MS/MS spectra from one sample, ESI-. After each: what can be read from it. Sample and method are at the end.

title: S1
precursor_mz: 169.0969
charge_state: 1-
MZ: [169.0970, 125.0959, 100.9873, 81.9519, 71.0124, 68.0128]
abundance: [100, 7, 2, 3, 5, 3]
Ion formula C8H13N2O2-; adduct and structure open. This scan alone may not settle the call. It comes off at 0.2 min. Collision energy 35.

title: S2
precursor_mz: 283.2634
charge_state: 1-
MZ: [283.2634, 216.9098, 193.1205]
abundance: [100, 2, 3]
Ion formula C18H35O2-; adduct and structure open. This scan alone may not settle the call. It comes off at 0.3 min. Collision energy 35.

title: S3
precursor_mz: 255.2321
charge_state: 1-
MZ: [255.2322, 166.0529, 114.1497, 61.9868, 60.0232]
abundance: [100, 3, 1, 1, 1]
Ion formula probably C16H31O2-. It comes off at 0.1 min. Collision energy 35.

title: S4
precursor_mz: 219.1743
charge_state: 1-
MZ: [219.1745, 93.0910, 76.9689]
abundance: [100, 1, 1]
Ion formula C15H23O-; adduct and structure open. This scan alone may not settle the call. It comes off at 0.2 min. Collision energy 35.

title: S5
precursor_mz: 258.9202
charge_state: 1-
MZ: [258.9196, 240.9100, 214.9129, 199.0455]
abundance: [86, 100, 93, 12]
Reads as inorganic or metal-containing ion. This scan alone may not settle the call. Estimated probability 0.78. It comes off at 0.4 min. Collision energy 35.

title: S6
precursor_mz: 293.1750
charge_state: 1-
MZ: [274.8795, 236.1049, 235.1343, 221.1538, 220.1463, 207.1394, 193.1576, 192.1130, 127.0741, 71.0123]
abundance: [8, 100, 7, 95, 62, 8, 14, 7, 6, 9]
annotation: [null, "C13H16O4-•", "C14H19O3-", "C14H21O2-", "C14H20O2-•", "C13H19O2-", null, null, null, null]
Tentatively CC(C)(C)C1=CC(O)(CCC(=O)O)C=C(C(C)(C)C)C1=O or a related isomer (C17H26O4, [M-H]-). Estimated probability 0.52. It comes off at 0.4 min. Collision energy 35.
Possible structures for C17H26O4 [M-H]- (probability): CC(C)(C)C1=CC(O)(CCC(=O)O)C=C(C(C)(C)C)C1=O: 0.34; 2-(3,5-ditert-butyl-4-hydroxyphenoxy)propanoic acid, CC(Oc1cc(C(C)(C)C)c(O)c(C(C)(C)C)c1)C(=O)O: 0.10; something else: 0.56

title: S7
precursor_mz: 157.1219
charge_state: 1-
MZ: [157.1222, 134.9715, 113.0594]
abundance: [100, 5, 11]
Ion formula probably C9H17O2-. This scan alone may not settle the call. It comes off at 0.3 min. Collision energy 35.

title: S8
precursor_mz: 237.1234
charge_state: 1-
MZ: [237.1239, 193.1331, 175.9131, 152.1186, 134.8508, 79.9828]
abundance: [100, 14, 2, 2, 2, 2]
Ion formula probably C12H17N2O3-. This scan alone may not settle the call. It comes off at 0.2 min. Collision energy 35.

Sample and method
Source: Mus musculus
Mass spectrometer: Thermo Q Exactive Orbitrap
Preparation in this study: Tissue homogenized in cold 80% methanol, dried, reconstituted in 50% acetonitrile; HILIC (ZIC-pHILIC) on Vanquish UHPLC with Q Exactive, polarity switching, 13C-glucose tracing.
Material: placenta
Genotype: wild type
Method: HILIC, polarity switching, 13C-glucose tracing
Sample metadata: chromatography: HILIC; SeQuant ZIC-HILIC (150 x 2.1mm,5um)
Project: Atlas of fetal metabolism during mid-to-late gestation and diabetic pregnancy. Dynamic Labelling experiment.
